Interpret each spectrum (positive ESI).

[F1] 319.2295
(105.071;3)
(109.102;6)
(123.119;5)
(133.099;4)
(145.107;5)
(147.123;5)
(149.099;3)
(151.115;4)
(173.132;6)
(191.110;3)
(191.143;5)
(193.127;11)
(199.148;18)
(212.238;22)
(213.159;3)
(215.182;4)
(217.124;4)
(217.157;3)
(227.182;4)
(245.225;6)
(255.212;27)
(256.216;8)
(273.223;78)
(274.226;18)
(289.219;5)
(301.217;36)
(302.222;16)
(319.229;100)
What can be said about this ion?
Tentative composition C20H31O3+. Elutes at 4.8 min.
Candidates for C20H30O3 [M+H]+, with the chance of each: Isosteviol, CC12CCC3C(CCC4C(C)(C(=O)O)CCCC34C)(CC1=O)C2, p=0.18 | none of these, p=0.82
Peak formulas, by exact mass: 105.071: C8H9+ | 109.102: C8H13+ | 173.132: C13H17+ | 191.143: C13H19O+ | 199.148: C15H19+ | 217.124: C14H17O2+ | 227.182: C17H23+ (loss of C3H8O3) | 245.225: C18H29+ (loss of C2H2O3) | 255.212: C19H27+ (loss of CH2O2 + H2O) | 273.223: C19H29O+ (loss of CH2O2) | 289.219: C19H29O2+ (loss of CH2O) | 301.217: C20H29O2+ (loss of H2O) | 319.229: C20H31O3+ precursor

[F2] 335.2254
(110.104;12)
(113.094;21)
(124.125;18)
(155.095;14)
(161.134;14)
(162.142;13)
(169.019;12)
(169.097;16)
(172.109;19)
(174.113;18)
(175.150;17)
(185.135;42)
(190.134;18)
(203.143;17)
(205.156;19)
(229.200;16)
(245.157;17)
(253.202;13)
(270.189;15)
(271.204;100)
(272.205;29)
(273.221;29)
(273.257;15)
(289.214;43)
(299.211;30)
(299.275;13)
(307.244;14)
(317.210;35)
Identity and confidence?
Ion formula C20H31O4+; adduct and structure open. A better scan would help confirm this. Elutes at 4.9 min.

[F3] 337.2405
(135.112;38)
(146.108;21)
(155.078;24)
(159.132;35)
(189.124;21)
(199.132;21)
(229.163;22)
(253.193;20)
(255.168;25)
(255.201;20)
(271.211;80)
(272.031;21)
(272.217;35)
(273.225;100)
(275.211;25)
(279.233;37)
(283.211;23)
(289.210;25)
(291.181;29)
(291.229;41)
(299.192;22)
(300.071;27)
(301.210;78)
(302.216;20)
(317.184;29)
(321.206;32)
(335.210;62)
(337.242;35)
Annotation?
Tentative composition C20H33O4+. A better scan would help confirm this. Much of the strong signal is not assigned to this ion. Elutes at 5.1 min.

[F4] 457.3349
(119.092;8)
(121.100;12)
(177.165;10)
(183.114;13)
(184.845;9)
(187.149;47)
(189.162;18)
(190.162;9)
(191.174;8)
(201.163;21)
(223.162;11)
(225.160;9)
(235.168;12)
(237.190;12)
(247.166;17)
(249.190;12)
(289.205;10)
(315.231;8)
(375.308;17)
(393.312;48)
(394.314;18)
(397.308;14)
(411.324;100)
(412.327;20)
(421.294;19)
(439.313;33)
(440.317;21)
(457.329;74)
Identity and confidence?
Ion formula C29H45O4+; adduct and structure open. A better scan would help confirm this. Elutes at 5.5 min.
Peak formulas, by exact mass: 121.100: C9H13+ | 177.165: C13H21+ | 187.149: C14H19+ | 189.162: C14H21+ | 201.163: C15H21+ | 235.168: C15H23O2+ | 247.166: C16H23O2+ | 315.231: C21H31O2+ | 375.308: C28H39+ (loss of CH6O4) | 393.312: C28H41O+ (loss of CH2O2 + H2O) | 397.308: C27H41O2+ (loss of C2H4O2) | 411.324: C28H43O2+ (loss of CH2O2) | 457.329: C29H45O4+ precursor

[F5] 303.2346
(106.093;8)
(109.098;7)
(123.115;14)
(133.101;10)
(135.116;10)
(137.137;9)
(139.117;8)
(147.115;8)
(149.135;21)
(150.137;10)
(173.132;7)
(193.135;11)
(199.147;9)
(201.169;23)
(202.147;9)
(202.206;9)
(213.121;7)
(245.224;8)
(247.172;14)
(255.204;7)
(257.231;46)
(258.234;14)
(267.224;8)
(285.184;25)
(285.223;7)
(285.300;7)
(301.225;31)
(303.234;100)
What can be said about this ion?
Ion formula C20H31O2+; adduct and structure open. A better scan would help confirm this. Elutes at 5.3 min.

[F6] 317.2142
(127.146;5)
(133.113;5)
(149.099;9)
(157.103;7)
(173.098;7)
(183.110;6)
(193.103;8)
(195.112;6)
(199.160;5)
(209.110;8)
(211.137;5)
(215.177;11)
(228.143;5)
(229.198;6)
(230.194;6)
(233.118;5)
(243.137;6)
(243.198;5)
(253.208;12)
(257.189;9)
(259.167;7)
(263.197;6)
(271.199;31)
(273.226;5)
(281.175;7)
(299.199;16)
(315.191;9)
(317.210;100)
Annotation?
Ion formula C20H29O3+; adduct and structure open. A better scan would help confirm this. Elutes at 5.1 min.

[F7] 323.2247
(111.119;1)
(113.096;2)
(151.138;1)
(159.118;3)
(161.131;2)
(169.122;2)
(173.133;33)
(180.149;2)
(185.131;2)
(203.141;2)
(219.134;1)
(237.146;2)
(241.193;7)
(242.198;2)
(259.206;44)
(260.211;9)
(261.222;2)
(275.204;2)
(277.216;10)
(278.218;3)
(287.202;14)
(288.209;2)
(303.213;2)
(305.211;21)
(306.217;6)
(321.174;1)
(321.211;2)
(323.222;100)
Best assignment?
Tentative composition C19H31O4+. Elutes at 4.8 min.
Peak formulas, by exact mass: 159.118: C12H15+ | 161.131: C12H17+ | 169.122: C10H17O2+ | 173.133: C13H17+ | 237.146: C14H21O3+ (loss of C5H10O) | 241.193: C18H25+ (loss of CH6O4) | 259.206: C18H27O+ (loss of CH2O2 + H2O) | 277.216: C18H29O2+ (loss of CH2O2) | 287.202: C19H27O2+ (loss of 2 H2O) | 305.211: C19H29O3+ (loss of H2O) | 323.222: C19H31O4+ precursor

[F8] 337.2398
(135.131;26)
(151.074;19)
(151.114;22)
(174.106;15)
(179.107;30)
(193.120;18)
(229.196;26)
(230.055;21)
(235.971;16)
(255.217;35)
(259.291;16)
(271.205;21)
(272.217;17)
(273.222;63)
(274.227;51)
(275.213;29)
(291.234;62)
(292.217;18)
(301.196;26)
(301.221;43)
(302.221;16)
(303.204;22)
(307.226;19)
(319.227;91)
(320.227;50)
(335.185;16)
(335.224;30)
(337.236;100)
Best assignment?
Tentative composition C20H33O4+. Elutes at 5.2 min.

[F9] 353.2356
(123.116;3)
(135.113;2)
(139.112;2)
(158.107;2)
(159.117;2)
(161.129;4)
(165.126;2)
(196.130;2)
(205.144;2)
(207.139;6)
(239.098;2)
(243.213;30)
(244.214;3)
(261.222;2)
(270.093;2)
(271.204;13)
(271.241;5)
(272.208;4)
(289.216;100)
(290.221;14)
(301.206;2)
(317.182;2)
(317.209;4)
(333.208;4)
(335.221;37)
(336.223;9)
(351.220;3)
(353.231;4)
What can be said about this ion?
Likely formula C20H32O5 ([M+H]+, ion C20H33O5+). A better scan would help confirm this. Elutes at 4.6 min.
Peak formulas, by exact mass: 207.139: C13H19O2+ | 243.213: C18H27+ | 271.204: C19H27O+ (loss of CH6O4) | 289.216: C19H29O2+ (loss of CH2O2 + H2O) | 335.221: C20H31O4+ (loss of H2O) | 353.231: C20H33O5+ precursor

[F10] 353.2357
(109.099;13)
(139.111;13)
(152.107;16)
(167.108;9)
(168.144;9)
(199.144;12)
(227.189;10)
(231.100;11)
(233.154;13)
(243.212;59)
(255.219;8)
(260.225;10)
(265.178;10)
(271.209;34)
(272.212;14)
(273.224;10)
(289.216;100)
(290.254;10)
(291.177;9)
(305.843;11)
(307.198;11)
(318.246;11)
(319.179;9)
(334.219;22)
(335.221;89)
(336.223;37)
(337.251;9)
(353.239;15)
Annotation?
Likely formula C20H32O5 ([M+H]+, ion C20H33O5+). A better scan would help confirm this. Elutes at 4.6 min.
Peak formulas, by exact mass: 139.111: C9H15O+ | 167.108: C10H15O2+ | 233.154: C15H21O2+ | 243.212: C18H27+ | 265.178: C16H25O3+ (loss of C4H8O2) | 273.224: C19H29O+ (loss of CH4O4) | 289.216: C19H29O2+ (loss of CH2O2 + H2O) | 335.221: C20H31O4+ (loss of H2O)

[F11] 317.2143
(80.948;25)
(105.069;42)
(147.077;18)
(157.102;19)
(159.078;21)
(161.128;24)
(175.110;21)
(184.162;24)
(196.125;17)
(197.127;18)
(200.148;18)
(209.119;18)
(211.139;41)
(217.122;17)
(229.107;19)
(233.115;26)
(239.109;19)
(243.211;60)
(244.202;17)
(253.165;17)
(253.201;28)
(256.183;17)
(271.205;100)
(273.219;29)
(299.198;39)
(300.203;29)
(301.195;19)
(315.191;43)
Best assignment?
Ion formula C20H29O3+; adduct and structure open. A better scan would help confirm this. Elutes at 4.6 min.

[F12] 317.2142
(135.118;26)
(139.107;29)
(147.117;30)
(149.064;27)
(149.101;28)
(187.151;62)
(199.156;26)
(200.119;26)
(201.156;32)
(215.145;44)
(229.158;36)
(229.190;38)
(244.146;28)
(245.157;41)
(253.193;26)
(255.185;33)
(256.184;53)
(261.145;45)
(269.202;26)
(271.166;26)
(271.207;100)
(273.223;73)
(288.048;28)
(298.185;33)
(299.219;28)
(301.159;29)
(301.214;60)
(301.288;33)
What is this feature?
Tentative composition C20H29O3+. A better scan would help confirm this. Elutes at 5.0 min.

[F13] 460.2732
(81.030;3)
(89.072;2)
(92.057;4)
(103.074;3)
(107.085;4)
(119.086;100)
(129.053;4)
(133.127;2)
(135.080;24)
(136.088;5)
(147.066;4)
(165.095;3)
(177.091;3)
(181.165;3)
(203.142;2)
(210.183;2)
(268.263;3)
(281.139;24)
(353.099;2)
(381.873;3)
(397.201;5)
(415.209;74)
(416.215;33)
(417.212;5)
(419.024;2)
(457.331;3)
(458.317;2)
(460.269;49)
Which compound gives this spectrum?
Tentative composition C26H38NO6+. Elutes at 5.2 min.
Peak formulas, by exact mass: 107.085: C8H11+ | 119.086: C9H11+ | 129.053: C6H9O3+ | 135.080: C9H11O+ | 147.066: C6H11O4+ | 281.139: C15H21O5+ | 397.201: C24H29O5+ (loss of C2H9NO) | 415.209: C24H31O6+ (loss of C2H7N) | 460.269: C26H38NO6+ precursor

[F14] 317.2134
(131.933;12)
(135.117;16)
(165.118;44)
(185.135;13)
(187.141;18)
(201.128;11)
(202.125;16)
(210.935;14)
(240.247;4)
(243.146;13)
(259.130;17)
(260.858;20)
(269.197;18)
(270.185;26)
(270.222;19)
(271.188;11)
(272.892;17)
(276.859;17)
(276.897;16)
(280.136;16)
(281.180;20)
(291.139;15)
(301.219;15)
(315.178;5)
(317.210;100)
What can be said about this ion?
Tentative composition C20H29O3+. A better scan would help confirm this. Much of the strong signal is not assigned to this ion. Elutes at 4.7 min.

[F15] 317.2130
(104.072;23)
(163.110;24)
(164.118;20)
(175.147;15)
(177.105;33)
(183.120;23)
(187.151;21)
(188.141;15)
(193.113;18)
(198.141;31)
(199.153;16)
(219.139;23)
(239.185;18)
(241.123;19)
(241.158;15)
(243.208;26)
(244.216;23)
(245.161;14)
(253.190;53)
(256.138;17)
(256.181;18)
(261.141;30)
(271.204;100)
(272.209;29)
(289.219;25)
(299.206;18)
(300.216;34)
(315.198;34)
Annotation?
Tentative composition C20H29O3+. Elutes at 4.7 min.

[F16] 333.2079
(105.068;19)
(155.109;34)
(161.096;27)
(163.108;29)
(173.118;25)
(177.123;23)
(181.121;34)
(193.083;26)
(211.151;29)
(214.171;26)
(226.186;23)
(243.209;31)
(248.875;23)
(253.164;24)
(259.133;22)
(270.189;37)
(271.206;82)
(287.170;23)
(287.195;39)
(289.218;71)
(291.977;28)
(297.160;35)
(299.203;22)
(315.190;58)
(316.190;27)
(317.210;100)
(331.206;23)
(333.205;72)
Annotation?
Tentative composition C20H29O4+. Elutes at 4.7 min.

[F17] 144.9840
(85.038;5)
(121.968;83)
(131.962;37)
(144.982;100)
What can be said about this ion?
Tentative composition C5H2N2NaS+. A better scan would help confirm this. Much of the strong signal is not assigned to this ion. Elutes at 5.2 min.

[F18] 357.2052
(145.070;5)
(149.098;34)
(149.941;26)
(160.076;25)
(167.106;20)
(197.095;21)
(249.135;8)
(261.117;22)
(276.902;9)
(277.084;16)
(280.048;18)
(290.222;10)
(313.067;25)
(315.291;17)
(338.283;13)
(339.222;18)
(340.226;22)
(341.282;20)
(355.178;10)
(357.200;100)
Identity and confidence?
Ion formula C20H30NaO4+; adduct and structure open. This ion alone may not settle the call. Elutes at 4.7 min.

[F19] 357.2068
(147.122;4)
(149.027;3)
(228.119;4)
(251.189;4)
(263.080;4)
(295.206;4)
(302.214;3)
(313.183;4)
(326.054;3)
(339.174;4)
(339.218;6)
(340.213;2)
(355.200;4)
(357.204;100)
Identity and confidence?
Tentative composition C20H30NaO4+. A better scan would help confirm this. Elutes at 5.1 min.

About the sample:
Organism or sample type: Homo sapiens
MS platform: maXis
Preparation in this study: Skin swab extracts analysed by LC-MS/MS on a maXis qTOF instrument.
Material: skin swab extract
Data set: skin swabs
Tags: skin swabs, lesions
